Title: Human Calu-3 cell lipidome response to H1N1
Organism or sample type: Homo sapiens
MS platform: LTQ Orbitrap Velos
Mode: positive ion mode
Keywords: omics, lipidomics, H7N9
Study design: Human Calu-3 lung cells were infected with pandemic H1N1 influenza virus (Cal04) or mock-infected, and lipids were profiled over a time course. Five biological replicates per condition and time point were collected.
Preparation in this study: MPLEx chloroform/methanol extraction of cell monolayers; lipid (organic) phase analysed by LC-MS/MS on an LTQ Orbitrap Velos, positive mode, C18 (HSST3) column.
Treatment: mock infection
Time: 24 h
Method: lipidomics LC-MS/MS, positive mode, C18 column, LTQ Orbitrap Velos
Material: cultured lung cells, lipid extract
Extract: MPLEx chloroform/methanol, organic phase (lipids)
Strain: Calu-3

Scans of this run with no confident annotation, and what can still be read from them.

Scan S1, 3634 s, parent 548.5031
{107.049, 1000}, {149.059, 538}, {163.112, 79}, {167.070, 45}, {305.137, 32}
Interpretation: [M+NH4]+ of C35H62O3; probably Irganox 1076, CCCCCCCCCCCCCCCCCCOC(=O)CCc1cc(C(C)(C)C)c(O)c(C(C)(C)C)c1 or a near isomer. (p = 0.80).
Peaks:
  107.049 C7H7O+
  149.059 C9H9O2+
  163.112 C11H15O+
  167.070 C9H11O3+
Structure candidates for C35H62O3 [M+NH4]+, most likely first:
  Irganox 1076, CCCCCCCCCCCCCCCCCCOC(=O)CCc1cc(C(C)(C)C)c(O)c(C(C)(C)C)c1, p=80%
  not listed, p=20%

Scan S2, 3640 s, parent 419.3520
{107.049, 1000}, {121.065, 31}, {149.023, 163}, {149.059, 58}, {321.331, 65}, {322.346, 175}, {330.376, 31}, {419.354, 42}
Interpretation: Tentatively octadecyl 3-(4-hydroxyphenyl)propanoate, CCCCCCCCCCCCCCCCCCOC(=O)CCc1ccc(O)cc1 or a related isomer (C27H46O3, [M+H]+). (p = 0.56).
Peaks:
  107.049 C7H7O+
  419.354 precursor
Structure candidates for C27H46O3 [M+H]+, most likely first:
  octadecyl 3-(4-hydroxyphenyl)propanoate, CCCCCCCCCCCCCCCCCCOC(=O)CCc1ccc(O)cc1, p=56%
  decyl 3-(3,5-ditert-butyl-4-hydroxyphenyl)propanoate, CCCCCCCCCCOC(=O)CCc1cc(C(C)(C)C)c(O)c(C(C)(C)C)c1, p=4%
  not listed, p=40%

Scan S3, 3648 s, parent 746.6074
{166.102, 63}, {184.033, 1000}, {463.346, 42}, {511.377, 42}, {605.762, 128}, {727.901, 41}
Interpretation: Tentative composition C42H85NO7P+. Another ion of the same compound would help confirm this.

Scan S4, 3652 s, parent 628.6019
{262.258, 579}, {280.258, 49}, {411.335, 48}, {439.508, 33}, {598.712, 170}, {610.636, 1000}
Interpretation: Composition C42H78NO2+; not identified further. A better scan would help confirm this. Much of the strong signal is not assigned to this ion.

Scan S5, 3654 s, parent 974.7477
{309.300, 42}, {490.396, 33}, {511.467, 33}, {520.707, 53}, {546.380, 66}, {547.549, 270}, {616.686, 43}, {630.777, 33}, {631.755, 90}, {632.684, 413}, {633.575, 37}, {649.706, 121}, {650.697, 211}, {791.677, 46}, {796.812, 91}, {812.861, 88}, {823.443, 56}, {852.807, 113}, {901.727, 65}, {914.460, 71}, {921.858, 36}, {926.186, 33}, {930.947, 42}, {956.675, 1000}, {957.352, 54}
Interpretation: Tentative composition C54H104NO13+. A better scan would help confirm this.

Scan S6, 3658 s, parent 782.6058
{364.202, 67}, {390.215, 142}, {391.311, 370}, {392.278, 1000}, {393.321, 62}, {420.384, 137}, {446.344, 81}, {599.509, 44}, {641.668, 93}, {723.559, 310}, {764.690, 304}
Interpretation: Probably PE 40:2, C45H86NO8P, as [M+H-H2O]+. (p = 0.71).
Peaks:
  364.202 C20H31NO3P+
  392.278 C23H38NO4+
  420.384 C27H50NO2+
  723.559 C42H78NO6P+•

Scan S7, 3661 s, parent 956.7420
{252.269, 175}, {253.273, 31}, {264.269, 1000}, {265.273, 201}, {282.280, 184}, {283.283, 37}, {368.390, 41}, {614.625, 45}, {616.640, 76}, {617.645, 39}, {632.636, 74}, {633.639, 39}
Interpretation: A weak lead: Hex2Cer 42:1;O2, C54H103NO13, [M+H-H2O]+. (p = 0.66).
Peaks:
  252.269 C17H34N+
  264.269 C18H34N+
  282.280 C18H36NO+
  368.390 C24H50NO+
  614.625 C42H80NO+
  616.640 C42H82NO+
  632.636 C42H82NO2+

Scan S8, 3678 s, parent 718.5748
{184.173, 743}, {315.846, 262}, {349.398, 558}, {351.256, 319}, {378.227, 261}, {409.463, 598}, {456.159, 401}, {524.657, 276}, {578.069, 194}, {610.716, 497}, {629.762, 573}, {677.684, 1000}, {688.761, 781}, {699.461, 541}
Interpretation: Tentative composition C40H81NO7P+. A better scan would help confirm this.

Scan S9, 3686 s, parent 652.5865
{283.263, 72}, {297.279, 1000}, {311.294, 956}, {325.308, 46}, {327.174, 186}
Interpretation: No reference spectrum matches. Tentative formulas, best first: C40H78NO5+ 0.89. Top candidate: [M+NH4]+ of C40H74O5. Assuming C40H78NO5+: main product ions: 311.294 C20H39O2+, 297.279 C19H37O2+, 283.263 C18H35O2+.

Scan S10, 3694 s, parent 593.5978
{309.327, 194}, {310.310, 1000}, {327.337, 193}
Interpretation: Tentatively CCCCCCCCCCCCCCCCCC(=O)NCCNC(=O)CCCCCCCCCCCCCCCCC or a related isomer (C38H76N2O2, [M+H]+). (p = 0.52).
Peaks:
  309.327 C20H41N2+
  310.310 C20H40NO+
  327.337 C20H43N2O+
Structure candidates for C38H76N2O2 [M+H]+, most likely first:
  CCCCCCCCCCCCCCCCCC(=O)NCCNC(=O)CCCCCCCCCCCCCCCCC, p=48%
  not listed, p=52%

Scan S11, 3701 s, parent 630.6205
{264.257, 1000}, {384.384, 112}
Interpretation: Tentative composition C42H80NO2+. A better scan would help confirm this. Much of the strong signal is not assigned to this ion.

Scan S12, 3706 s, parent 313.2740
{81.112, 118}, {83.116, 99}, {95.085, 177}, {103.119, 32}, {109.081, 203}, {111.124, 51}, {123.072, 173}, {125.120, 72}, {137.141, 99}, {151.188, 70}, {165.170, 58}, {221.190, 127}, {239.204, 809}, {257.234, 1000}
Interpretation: Composition C19H37O3+; not identified further. A better scan would help confirm this. Much of the strong signal is not assigned to this ion.

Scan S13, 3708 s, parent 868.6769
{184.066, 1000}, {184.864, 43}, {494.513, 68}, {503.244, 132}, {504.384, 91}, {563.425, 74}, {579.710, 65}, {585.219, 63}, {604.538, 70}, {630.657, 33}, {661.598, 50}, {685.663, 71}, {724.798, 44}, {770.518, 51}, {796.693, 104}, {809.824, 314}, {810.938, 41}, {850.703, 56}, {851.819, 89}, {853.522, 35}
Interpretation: A weak lead: PC 42:3, C50H94NO8P, [M+H]+. A better scan would help confirm this. (p = 0.67).
Peaks:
  504.384 C27H55NO5P+
  563.425 C34H60O4P+
  685.663 C43H90O3P+
  796.693 C48H95NO5P+ loss of C2O3

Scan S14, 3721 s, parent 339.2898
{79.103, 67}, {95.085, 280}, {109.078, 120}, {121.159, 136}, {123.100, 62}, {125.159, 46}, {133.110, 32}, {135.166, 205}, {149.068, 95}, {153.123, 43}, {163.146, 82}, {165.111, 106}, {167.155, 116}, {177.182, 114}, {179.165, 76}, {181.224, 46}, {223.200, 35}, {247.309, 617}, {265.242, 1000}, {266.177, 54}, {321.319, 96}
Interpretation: Composition C21H39O3+; not identified further. A better scan would help confirm this. Much of the strong signal is not assigned to this ion.

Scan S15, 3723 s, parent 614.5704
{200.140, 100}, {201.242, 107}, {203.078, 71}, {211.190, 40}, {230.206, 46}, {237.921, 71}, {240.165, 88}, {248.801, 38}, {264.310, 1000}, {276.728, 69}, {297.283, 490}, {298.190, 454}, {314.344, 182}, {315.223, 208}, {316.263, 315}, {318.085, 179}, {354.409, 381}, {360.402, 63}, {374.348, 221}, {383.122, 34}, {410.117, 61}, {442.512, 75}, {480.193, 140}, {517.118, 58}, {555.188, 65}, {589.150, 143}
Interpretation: Tentative composition C37H76NO5+. A better scan would help confirm this.

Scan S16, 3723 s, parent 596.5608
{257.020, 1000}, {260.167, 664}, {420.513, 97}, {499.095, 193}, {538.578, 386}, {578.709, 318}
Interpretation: Tentative composition C37H74NO4+. Another ion of the same compound would help confirm this.

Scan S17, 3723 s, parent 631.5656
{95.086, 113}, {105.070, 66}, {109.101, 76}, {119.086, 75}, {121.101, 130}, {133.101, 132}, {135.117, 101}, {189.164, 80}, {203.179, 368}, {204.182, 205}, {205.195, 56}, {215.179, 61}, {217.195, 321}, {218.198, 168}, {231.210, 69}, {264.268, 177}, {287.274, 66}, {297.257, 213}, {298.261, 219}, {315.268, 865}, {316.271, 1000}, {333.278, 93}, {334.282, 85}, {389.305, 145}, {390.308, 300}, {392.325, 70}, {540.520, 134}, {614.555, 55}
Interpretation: Composition C41H75O4+; not identified further. (p = 0.96).
Peaks:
  95.086 C7H11+
  105.070 C8H9+
  109.101 C8H13+
  119.086 C9H11+
  121.101 C9H13+
  133.101 C10H13+
  135.117 C10H15+
  189.164 C14H21+
  203.179 C15H23+
  205.195 C15H25+
  215.179 C16H23+
  217.195 C16H25+
  231.210 C17H27+
  287.274 C21H35+
  297.257 C22H33+
  315.268 C22H35O+
  333.278 C22H37O2+
  389.305 C25H41O3+

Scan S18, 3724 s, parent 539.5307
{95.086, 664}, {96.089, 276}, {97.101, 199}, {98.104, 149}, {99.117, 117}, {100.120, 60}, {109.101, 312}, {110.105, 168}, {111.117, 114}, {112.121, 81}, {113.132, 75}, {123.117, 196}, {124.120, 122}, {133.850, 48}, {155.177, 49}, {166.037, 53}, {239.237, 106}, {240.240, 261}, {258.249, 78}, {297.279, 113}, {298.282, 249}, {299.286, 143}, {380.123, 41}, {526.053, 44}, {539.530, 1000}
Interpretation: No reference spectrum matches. No formula scored well. Fragments with one fitting formula: 123.117 C9H15+, 113.132 C8H17+, 111.117 C8H15+, 109.101 C8H13+, 99.117 C7H15+, 97.101 C7H13+, 95.086 C7H11+.

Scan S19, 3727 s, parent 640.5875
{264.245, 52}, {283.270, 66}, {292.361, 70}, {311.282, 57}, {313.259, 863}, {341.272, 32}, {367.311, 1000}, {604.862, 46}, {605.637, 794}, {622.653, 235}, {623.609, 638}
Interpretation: Tentative composition C39H78NO5+.
